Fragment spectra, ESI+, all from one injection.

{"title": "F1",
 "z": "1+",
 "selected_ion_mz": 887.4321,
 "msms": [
  {"productMz": 292.128, "h": 3},
  {"productMz": 336.153, "h": 4, "ann": "C20H22N3S+"},
  {"productMz": 345.191, "h": 3},
  {"productMz": 391.193, "h": 2},
  {"productMz": 435.224, "h": 4},
  {"productMz": 556.276, "h": 6},
  {"productMz": 566.261, "h": 2},
  {"productMz": 567.292, "h": 4},
  {"productMz": 595.322, "h": 3},
  {"productMz": 611.315, "h": 7},
  {"productMz": 613.293, "h": 8},
  {"productMz": 639.315, "h": 3},
  {"productMz": 657.323, "h": 11},
  {"productMz": 666.360, "h": 4},
  {"productMz": 710.387, "h": 8},
  {"productMz": 756.393, "h": 15},
  {"productMz": 843.403, "h": 2, "ann": "C40H59N8O10S+ loss of C2H4O"},
  {"productMz": 887.432, "h": 100, "ann": "precursor"}
]}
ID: Tentative composition C42H63N8O11S+. This ion alone may not settle the call. Elutes at 171 s.

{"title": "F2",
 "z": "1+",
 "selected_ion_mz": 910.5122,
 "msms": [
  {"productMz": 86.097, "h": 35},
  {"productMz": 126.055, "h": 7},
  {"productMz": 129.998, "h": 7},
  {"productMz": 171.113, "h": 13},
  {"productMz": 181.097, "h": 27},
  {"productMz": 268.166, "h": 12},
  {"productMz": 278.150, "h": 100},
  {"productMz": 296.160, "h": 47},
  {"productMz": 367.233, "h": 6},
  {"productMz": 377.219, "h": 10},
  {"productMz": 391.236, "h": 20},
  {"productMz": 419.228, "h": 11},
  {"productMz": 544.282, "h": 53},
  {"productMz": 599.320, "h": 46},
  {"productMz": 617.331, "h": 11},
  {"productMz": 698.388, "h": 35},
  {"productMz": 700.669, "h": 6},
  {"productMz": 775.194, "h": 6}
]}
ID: Low-mass fragments fit 171.113 C8H15N2O2+, 126.055 C6H8NO2+, 86.097 C5H12N+. Possible markers: 86.097 (leucine or isoleucine immonium). Elutes at 173 s.

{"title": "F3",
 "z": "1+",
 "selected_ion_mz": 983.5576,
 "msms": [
  {"productMz": 126.055, "h": 5, "ann": "C6H8NO2+"},
  {"productMz": 140.071, "h": 5, "ann": "C7H10NO2+"},
  {"productMz": 169.134, "h": 40, "ann": "C9H17N2O+"},
  {"productMz": 184.108, "h": 7, "ann": "C8H14N3O2+"},
  {"productMz": 185.092, "h": 6, "ann": "C8H13N2O3+"},
  {"productMz": 197.129, "h": 51, "ann": "C10H17N2O2+"},
  {"productMz": 212.103, "h": 10, "ann": "C9H14N3O3+"},
  {"productMz": 230.114, "h": 6},
  {"productMz": 263.139, "h": 57, "ann": "C14H19N2O3+"},
  {"productMz": 296.197, "h": 31, "ann": "C15H26N3O3+"},
  {"productMz": 360.192, "h": 100},
  {"productMz": 381.214, "h": 6},
  {"productMz": 395.265, "h": 7},
  {"productMz": 409.208, "h": 8},
  {"productMz": 507.293, "h": 7},
  {"productMz": 525.305, "h": 8},
  {"productMz": 606.362, "h": 15},
  {"productMz": 624.372, "h": 13}
]}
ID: Likely formula C48H74N10O12 ([M+H]+, ion C48H75N10O12+). Likely class: Polypeptides. Elutes at 179 s.

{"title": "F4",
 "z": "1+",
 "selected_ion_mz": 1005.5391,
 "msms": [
  {"productMz": 376.195, "h": 23},
  {"productMz": 389.253, "h": 16},
  {"productMz": 420.221, "h": 9},
  {"productMz": 475.264, "h": 27},
  {"productMz": 519.289, "h": 20},
  {"productMz": 532.308, "h": 10},
  {"productMz": 574.335, "h": 24},
  {"productMz": 618.362, "h": 25},
  {"productMz": 629.363, "h": 13},
  {"productMz": 776.428, "h": 9},
  {"productMz": 796.431, "h": 9},
  {"productMz": 797.414, "h": 9},
  {"productMz": 840.461, "h": 10},
  {"productMz": 841.440, "h": 21},
  {"productMz": 944.477, "h": 9, "ann": "C47H67N7NaO12+ loss of CH7N3"},
  {"productMz": 987.530, "h": 37, "ann": "C48H72N10NaO11+ loss of H2O"},
  {"productMz": 988.514, "h": 84, "ann": "C48H71N9NaO12+ loss of NH3"},
  {"productMz": 1005.539, "h": 100, "ann": "precursor"}
]}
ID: Tentative composition C48H74N10NaO12+. Elutes at 180 s.

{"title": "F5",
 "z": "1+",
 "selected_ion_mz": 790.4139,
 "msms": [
  {"productMz": 120.081, "h": 25, "ann": "C8H10N+"},
  {"productMz": 127.087, "h": 18, "ann": "C6H11N2O+"},
  {"productMz": 136.076, "h": 28, "ann": "C8H10NO+"},
  {"productMz": 155.082, "h": 40, "ann": "C7H11N2O2+"},
  {"productMz": 183.150, "h": 8, "ann": "C10H19N2O+"},
  {"productMz": 217.134, "h": 16, "ann": "C13H17N2O+"},
  {"productMz": 229.155, "h": 100, "ann": "C11H21N2O3+"},
  {"productMz": 233.129, "h": 22, "ann": "C13H17N2O2+"},
  {"productMz": 245.129, "h": 9, "ann": "C14H17N2O2+"},
  {"productMz": 261.123, "h": 17, "ann": "C14H17N2O3+"},
  {"productMz": 270.144, "h": 5, "ann": "C12H20N3O4+"},
  {"productMz": 286.176, "h": 22, "ann": "C13H24N3O4+"},
  {"productMz": 337.223, "h": 4},
  {"productMz": 383.229, "h": 44},
  {"productMz": 390.179, "h": 5},
  {"productMz": 408.193, "h": 4},
  {"productMz": 530.298, "h": 7, "ann": "C27H40N5O6+"},
  {"productMz": 790.414, "h": 32, "ann": "precursor"}
]}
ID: [M+H]+ of C41H55N7O9; probably CCC(C)C(NC(=O)C1CCCN1C(=O)CNC(=O)C1CCCN1C(=O)C(Cc1ccccc1)NC(=O)C1CCCN1C(=O)C(N)Cc1ccc(O)cc1)C(=O)O or a near isomer. Elutes at 180 s.
Candidates for C41H55N7O9 [M+H]+, with the chance of each: CCC(C)C(NC(=O)C1CCCN1C(=O)CNC(=O)C1CCCN1C(=O)C(Cc1ccccc1)NC(=O)C1CCCN1C(=O)C(N)Cc1ccc(O)cc1)C(=O)O (0.76); something else (0.24)

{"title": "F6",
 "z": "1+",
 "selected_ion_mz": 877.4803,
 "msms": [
  {"productMz": 248.137, "h": 5, "ann": "C11H19N3NaO2+"},
  {"productMz": 275.148, "h": 2},
  {"productMz": 334.175, "h": 3},
  {"productMz": 347.206, "h": 13},
  {"productMz": 374.217, "h": 3},
  {"productMz": 393.212, "h": 2},
  {"productMz": 433.244, "h": 3},
  {"productMz": 446.274, "h": 25},
  {"productMz": 481.243, "h": 3},
  {"productMz": 490.301, "h": 2},
  {"productMz": 492.280, "h": 3},
  {"productMz": 532.309, "h": 2},
  {"productMz": 589.334, "h": 10},
  {"productMz": 686.386, "h": 25},
  {"productMz": 730.409, "h": 5},
  {"productMz": 833.455, "h": 37},
  {"productMz": 877.481, "h": 100, "ann": "precursor"}
]}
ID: Likely formula C43H66N8O10 ([M+Na]+, ion C43H66N8NaO10+). Likely class: Polypeptides. Elutes at 181 s.
Candidates for C43H66N8O10 [M+Na]+, with the chance of each: CC(C)C(NC(=O)C(NC(=O)C1CCCN1C(=O)C(N)C(C)O)C(C)C)C(=O)NC(C(=O)N1CCCC1C(=O)N1CCCC1C(=O)NC(Cc1ccccc1)C(=O)O)C(C)C (0.48); something else (0.52)

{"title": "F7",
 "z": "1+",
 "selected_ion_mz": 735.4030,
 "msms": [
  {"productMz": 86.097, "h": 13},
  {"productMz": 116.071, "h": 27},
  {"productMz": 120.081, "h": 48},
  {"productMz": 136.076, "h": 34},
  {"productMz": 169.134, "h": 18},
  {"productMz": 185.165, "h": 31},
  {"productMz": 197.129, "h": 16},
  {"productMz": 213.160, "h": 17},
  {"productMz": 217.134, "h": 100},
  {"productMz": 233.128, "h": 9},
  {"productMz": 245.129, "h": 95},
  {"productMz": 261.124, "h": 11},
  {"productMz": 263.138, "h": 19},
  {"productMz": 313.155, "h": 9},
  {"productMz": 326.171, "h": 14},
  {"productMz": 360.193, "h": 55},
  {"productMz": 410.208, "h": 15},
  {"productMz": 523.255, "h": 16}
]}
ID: Low-mass fragments fit 169.134 C9H17N2O+, 136.076 C8H10NO+, 120.081 C8H10N+, 116.071 C5H10NO2+, 86.097 C5H12N+. Possible markers: 136.076 (tyrosine immonium), 120.081 (phenylalanine immonium). Elutes at 185 s.

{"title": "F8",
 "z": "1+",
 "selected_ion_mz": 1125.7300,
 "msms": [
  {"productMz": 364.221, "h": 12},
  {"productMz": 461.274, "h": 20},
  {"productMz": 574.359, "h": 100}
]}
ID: Ion formula C56H98N10NaO12+; adduct and structure open. This ion alone may not settle the call. Much of the strong signal is not assigned to this ion. Elutes at 186 s.

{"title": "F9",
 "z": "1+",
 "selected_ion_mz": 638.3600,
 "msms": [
  {"productMz": 86.097, "h": 20, "ann": "C5H12N+"},
  {"productMz": 136.076, "h": 23, "ann": "C8H10NO+"},
  {"productMz": 166.086, "h": 4, "ann": "C9H12NO2+"},
  {"productMz": 183.149, "h": 100, "ann": "C10H19N2O+"},
  {"productMz": 211.144, "h": 89, "ann": "C11H19N2O2+"},
  {"productMz": 229.157, "h": 5},
  {"productMz": 235.145, "h": 14, "ann": "C13H19N2O2+"},
  {"productMz": 263.138, "h": 4},
  {"productMz": 279.171, "h": 20, "ann": "C15H23N2O3+"},
  {"productMz": 376.223, "h": 84, "ann": "C20H30N3O4+"}
]}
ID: Likely formula C34H47N5O7 ([M+H]+, ion C34H48N5O7+). Elutes at 187 s.
Candidates for C34H47N5O7 [M+H]+, with the chance of each: CC(C)CC(NC(=O)C1CCCN1C(=O)C(NC(=O)C(N)Cc1ccc(O)cc1)C(C)C)C(=O)NC(Cc1ccccc1)C(=O)O (in silico) (0.08); CCC(C)C(NC(=O)C1CCCN1C(=O)C(NC(=O)C(N)Cc1ccc(O)cc1)C(C)C)C(=O)NC(Cc1ccccc1)C(=O)O (in silico) (0.05); something else (0.87)

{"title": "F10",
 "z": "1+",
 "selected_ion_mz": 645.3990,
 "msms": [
  {"productMz": 225.789, "h": 2},
  {"productMz": 272.708, "h": 2},
  {"productMz": 306.025, "h": 2},
  {"productMz": 322.174, "h": 5},
  {"productMz": 348.192, "h": 3, "ann": "C18H26N3O4+"},
  {"productMz": 389.255, "h": 12},
  {"productMz": 433.685, "h": 2},
  {"productMz": 435.260, "h": 12, "ann": "C22H35N4O5+"},
  {"productMz": 461.280, "h": 2},
  {"productMz": 532.312, "h": 32, "ann": "C27H42N5O6+"},
  {"productMz": 606.915, "h": 2},
  {"productMz": 645.398, "h": 100, "ann": "precursor"}
]}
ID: Tentative composition C33H53N6O7+. This ion alone may not settle the call. Elutes at 189 s.

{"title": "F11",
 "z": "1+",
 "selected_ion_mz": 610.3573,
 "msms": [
  {"productMz": 110.134, "h": 4},
  {"productMz": 122.945, "h": 5},
  {"productMz": 136.026, "h": 5},
  {"productMz": 176.145, "h": 6},
  {"productMz": 285.121, "h": 9, "ann": "C14H18N2NaO3+"},
  {"productMz": 313.665, "h": 5},
  {"productMz": 398.204, "h": 30},
  {"productMz": 449.216, "h": 6, "ann": "C23H30N4NaO4+"},
  {"productMz": 465.283, "h": 10, "ann": "C25H38N4NaO3+"},
  {"productMz": 487.856, "h": 5},
  {"productMz": 511.294, "h": 34},
  {"productMz": 610.358, "h": 100, "ann": "precursor"}
]}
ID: Tentative composition C31H49N5NaO6+. Elutes at 191 s.

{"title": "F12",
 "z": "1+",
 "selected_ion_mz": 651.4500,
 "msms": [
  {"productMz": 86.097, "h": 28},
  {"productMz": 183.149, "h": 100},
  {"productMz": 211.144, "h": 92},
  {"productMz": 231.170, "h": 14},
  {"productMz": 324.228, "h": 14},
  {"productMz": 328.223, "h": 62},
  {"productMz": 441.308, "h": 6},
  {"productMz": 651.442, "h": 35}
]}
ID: Low-mass fragments fit 86.097 C5H12N+. Possible markers: 86.097 (leucine or isoleucine immonium). Formula candidates: C36H64N2O6P+, score 0.11. Elutes at 193 s.

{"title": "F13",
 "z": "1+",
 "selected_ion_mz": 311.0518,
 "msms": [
  {"productMz": 112.022, "h": 5, "ann": "C5H6NS+"},
  {"productMz": 114.037, "h": 5, "ann": "C5H8NS+"},
  {"productMz": 154.032, "h": 5, "ann": "C7H8NOS+"},
  {"productMz": 158.027, "h": 24, "ann": "C6H8NO2S+"},
  {"productMz": 173.071, "h": 6, "ann": "C10H9N2O+"},
  {"productMz": 190.032, "h": 100, "ann": "C10H8NOS+"},
  {"productMz": 277.065, "h": 5, "ann": "C13H13N2O3S+ loss of H2S"},
  {"productMz": 311.052, "h": 58, "ann": "precursor"}
]}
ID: Likely O=C(O)C1CSC(C2CSC(c3ccccc3O)=N2)N1 (C13H14N2O3S2, [M+H]+). Likely class: Carboxylic acids and derivatives. Elutes at 208 s.
Candidates for C13H14N2O3S2 [M+H]+, with the chance of each: O=C(O)C1CSC(C2CSC(c3ccccc3O)=N2)N1 (0.76); something else (0.24)

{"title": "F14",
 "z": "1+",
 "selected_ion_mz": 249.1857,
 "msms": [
  {"productMz": 85.101, "h": 2, "ann": "C6H13+"},
  {"productMz": 137.060, "h": 29, "ann": "C8H9O2+"},
  {"productMz": 151.075, "h": 3, "ann": "C9H11O2+ loss of C7H14"},
  {"productMz": 165.091, "h": 33, "ann": "C10H13O2+ loss of C6H12"},
  {"productMz": 221.154, "h": 38, "ann": "C14H21O2+ loss of C2H4"},
  {"productMz": 249.185, "h": 100, "ann": "precursor"}
]}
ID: Likely formula C16H24O2 ([M+H]+, ion C16H25O2+). Elutes at 216 s.
Candidates for C16H24O2 [M+H]+, with the chance of each: 2-hexyl-6-methoxy-4-prop-2-enylphenol, C=CCc1cc(CCCCCC)c(O)c(OC)c1 (0.28); 3-hexyl-2-methoxy-4-prop-2-enylphenol, C=CCc1ccc(O)c(OC)c1CCCCCC (0.04); something else (0.68)

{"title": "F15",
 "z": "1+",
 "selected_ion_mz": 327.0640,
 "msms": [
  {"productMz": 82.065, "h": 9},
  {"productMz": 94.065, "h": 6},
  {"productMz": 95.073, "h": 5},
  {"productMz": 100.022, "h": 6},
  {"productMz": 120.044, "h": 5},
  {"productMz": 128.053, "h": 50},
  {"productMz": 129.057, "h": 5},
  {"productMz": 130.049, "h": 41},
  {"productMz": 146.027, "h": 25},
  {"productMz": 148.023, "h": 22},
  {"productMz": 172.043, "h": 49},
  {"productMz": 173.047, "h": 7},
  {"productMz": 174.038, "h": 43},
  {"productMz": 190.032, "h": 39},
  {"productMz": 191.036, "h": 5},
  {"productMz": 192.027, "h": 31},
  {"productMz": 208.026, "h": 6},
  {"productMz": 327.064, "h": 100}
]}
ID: Low-mass fragments fit 94.065 C6H8N+, 82.065 C5H8N+. Elutes at 225 s.

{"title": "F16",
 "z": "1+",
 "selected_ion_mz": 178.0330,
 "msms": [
  {"productMz": 88.022, "h": 11},
  {"productMz": 91.054, "h": 10, "ann": "C7H7+ loss of C2HNOS"},
  {"productMz": 119.049, "h": 34, "ann": "C8H7O+ loss of CHNS"},
  {"productMz": 132.081, "h": 5},
  {"productMz": 136.076, "h": 3},
  {"productMz": 178.032, "h": 100, "ann": "precursor"}
]}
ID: Tentative composition C9H8NOS+. Elutes at 225 s.

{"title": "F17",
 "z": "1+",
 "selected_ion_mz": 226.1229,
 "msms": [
  {"productMz": 84.960, "h": 14},
  {"productMz": 91.054, "h": 100, "ann": "C7H7+"},
  {"productMz": 143.997, "h": 9},
  {"productMz": 148.076, "h": 8, "ann": "C9H10NO+ loss of C6H6"},
  {"productMz": 162.008, "h": 24},
  {"productMz": 181.101, "h": 9, "ann": "C14H13+ loss of CH3NO"},
  {"productMz": 226.123, "h": 18, "ann": "precursor"}
]}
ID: Tentative composition C15H16NO+. Elutes at 265 s.

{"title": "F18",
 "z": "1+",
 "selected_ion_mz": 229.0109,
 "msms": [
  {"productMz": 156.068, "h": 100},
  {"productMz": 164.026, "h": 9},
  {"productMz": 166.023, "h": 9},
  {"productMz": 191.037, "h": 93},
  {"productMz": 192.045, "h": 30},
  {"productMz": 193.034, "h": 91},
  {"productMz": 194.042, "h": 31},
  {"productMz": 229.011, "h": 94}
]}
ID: Tentative composition C10H9Cl2N2+. The selected precursor is its M+2 isotope peak. Elutes at 277 s.

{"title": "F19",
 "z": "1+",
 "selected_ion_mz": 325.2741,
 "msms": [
  {"productMz": 79.054, "h": 2, "ann": "C6H7+"},
  {"productMz": 81.070, "h": 18, "ann": "C6H9+"},
  {"productMz": 83.086, "h": 26, "ann": "C6H11+"},
  {"productMz": 93.070, "h": 9, "ann": "C7H9+"},
  {"productMz": 95.086, "h": 20, "ann": "C7H11+"},
  {"productMz": 97.065, "h": 3, "ann": "C6H9O+"},
  {"productMz": 97.101, "h": 18, "ann": "C7H13+"},
  {"productMz": 107.086, "h": 8, "ann": "C8H11+"},
  {"productMz": 109.101, "h": 10, "ann": "C8H13+"},
  {"productMz": 111.117, "h": 4, "ann": "C8H15+"},
  {"productMz": 121.101, "h": 14, "ann": "C9H13+"},
  {"productMz": 128.053, "h": 15},
  {"productMz": 135.117, "h": 13, "ann": "C10H15+"},
  {"productMz": 146.027, "h": 10},
  {"productMz": 149.133, "h": 10, "ann": "C11H17+"},
  {"productMz": 172.043, "h": 18},
  {"productMz": 190.033, "h": 17},
  {"productMz": 325.274, "h": 100, "ann": "precursor"}
]}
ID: Likely formula C20H38O4 ([M+H-H2O]+, ion C20H37O3+). Likely class: Glycerolipids. Elutes at 301 s.

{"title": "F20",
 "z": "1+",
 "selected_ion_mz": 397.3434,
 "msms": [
  {"productMz": 84.081, "h": 100, "ann": "C5H10N+"},
  {"productMz": 129.102, "h": 5, "ann": "C6H13N2O+"},
  {"productMz": 130.086, "h": 13, "ann": "C6H12NO2+"},
  {"productMz": 147.113, "h": 6, "ann": "C6H15N2O2+"},
  {"productMz": 334.309, "h": 8, "ann": "C22H40NO+ loss of CH5NO2"},
  {"productMz": 379.314, "h": 11},
  {"productMz": 397.343, "h": 22, "ann": "precursor"}
]}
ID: Probably FA 17:1 amide of lysine, C23H44N2O3, as [M+H]+. Elutes at 304 s.

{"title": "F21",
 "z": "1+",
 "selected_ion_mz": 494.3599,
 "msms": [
  {"productMz": 86.097, "h": 100, "ann": "C5H12N+"},
  {"productMz": 95.086, "h": 7, "ann": "C7H11+"},
  {"productMz": 112.112, "h": 11, "ann": "C7H14N+"},
  {"productMz": 154.159, "h": 19, "ann": "C10H20N+"},
  {"productMz": 158.118, "h": 14, "ann": "C8H16NO2+"},
  {"productMz": 161.133, "h": 7, "ann": "C12H17+"},
  {"productMz": 179.143, "h": 7, "ann": "C12H19O+"},
  {"productMz": 196.170, "h": 6, "ann": "C12H22NO+"},
  {"productMz": 203.139, "h": 20, "ann": "C9H19N2O3+"},
  {"productMz": 225.196, "h": 10, "ann": "C13H25N2O+"},
  {"productMz": 253.191, "h": 6, "ann": "C14H25N2O2+"},
  {"productMz": 264.232, "h": 38, "ann": "C17H30NO+"},
  {"productMz": 271.202, "h": 10, "ann": "C14H27N2O3+"},
  {"productMz": 282.243, "h": 12, "ann": "C17H32NO2+"},
  {"productMz": 292.227, "h": 17, "ann": "C18H30NO2+"},
  {"productMz": 310.237, "h": 16, "ann": "C18H32NO3+"},
  {"productMz": 353.278, "h": 14, "ann": "C20H37N2O3+"},
  {"productMz": 466.364, "h": 26, "ann": "C26H48N3O4+ loss of CO"}
]}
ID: Likely formula C27H47N3O5 ([M+H]+, ion C27H48N3O5+). Elutes at 315 s.

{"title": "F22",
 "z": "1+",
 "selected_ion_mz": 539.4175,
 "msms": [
  {"productMz": 86.097, "h": 100, "ann": "C5H12N+"},
  {"productMz": 112.112, "h": 10, "ann": "C7H14N+"},
  {"productMz": 154.159, "h": 18, "ann": "C10H20N+"},
  {"productMz": 158.118, "h": 13, "ann": "C8H16NO2+"},
  {"productMz": 179.143, "h": 7, "ann": "C12H19O+"},
  {"productMz": 203.139, "h": 47, "ann": "C9H19N2O3+"},
  {"productMz": 225.196, "h": 14, "ann": "C13H25N2O+"},
  {"productMz": 253.191, "h": 7, "ann": "C14H25N2O2+"},
  {"productMz": 264.232, "h": 44, "ann": "C17H30NO+"},
  {"productMz": 271.202, "h": 11, "ann": "C14H27N2O3+"},
  {"productMz": 282.242, "h": 15, "ann": "C17H32NO2+"},
  {"productMz": 292.227, "h": 23, "ann": "C18H30NO2+"},
  {"productMz": 310.238, "h": 26, "ann": "C18H32NO3+"},
  {"productMz": 353.281, "h": 20, "ann": "C20H37N2O3+"},
  {"productMz": 381.276, "h": 10, "ann": "C21H37N2O4+"},
  {"productMz": 423.323, "h": 15, "ann": "C24H43N2O4+"},
  {"productMz": 466.364, "h": 54, "ann": "C26H48N3O4+ loss of C3H7NO"},
  {"productMz": 494.359, "h": 26, "ann": "C27H48N3O5+ loss of C2H7N"}
]}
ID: Tentative composition C29H55N4O5+. Elutes at 315 s.

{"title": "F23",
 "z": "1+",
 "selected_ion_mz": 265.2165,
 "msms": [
  {"productMz": 111.044, "h": 25, "ann": "C6H7O2+"},
  {"productMz": 181.122, "h": 47, "ann": "C11H17O2+ loss of C6H12"},
  {"productMz": 195.139, "h": 11, "ann": "C12H19O2+ loss of C5H10"},
  {"productMz": 265.217, "h": 100, "ann": "precursor"}
]}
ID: Tentatively Resorstatin, CCCCCCc1c(O)cc(CCCCC)cc1O (C17H28O2, [M+H]+). Likely class: Phenols. Elutes at 316 s.
Candidates for C17H28O2 [M+H]+, with the chance of each: Resorstatin, CCCCCCc1c(O)cc(CCCCC)cc1O (0.59); 4-hexyl-5-pentylbenzene-1,2-diol, CCCCCCc1cc(O)c(O)cc1CCCCC (0.03); something else (0.38)

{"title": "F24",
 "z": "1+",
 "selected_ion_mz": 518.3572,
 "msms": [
  {"productMz": 93.094, "h": 1},
  {"productMz": 107.915, "h": 1},
  {"productMz": 154.084, "h": 2, "ann": "C6H13NNaO2+"},
  {"productMz": 334.236, "h": 10, "ann": "C18H33NNaO3+"},
  {"productMz": 401.314, "h": 10, "ann": "C23H42N2NaO2+"},
  {"productMz": 404.992, "h": 1},
  {"productMz": 447.319, "h": 14, "ann": "C24H44N2NaO4+ loss of C3H5NO"},
  {"productMz": 518.357, "h": 100, "ann": "precursor"}
]}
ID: Tentative composition C27H49N3NaO5+. Elutes at 319 s.

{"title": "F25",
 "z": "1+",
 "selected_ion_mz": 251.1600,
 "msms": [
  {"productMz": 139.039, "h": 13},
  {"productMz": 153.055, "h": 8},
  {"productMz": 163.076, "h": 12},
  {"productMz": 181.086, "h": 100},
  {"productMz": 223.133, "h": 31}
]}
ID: Unknown. Elutes at 321 s.

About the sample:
Listed for the study as a whole: Pseudomonas, Bacillus
Instrument: Q Exactive
Study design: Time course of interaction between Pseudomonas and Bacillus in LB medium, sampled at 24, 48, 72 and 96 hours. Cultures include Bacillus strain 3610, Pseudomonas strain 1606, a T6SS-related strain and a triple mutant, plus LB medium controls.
This injection: time: 72 hours
Dataset: Pseud Bac timecourse
MassIVE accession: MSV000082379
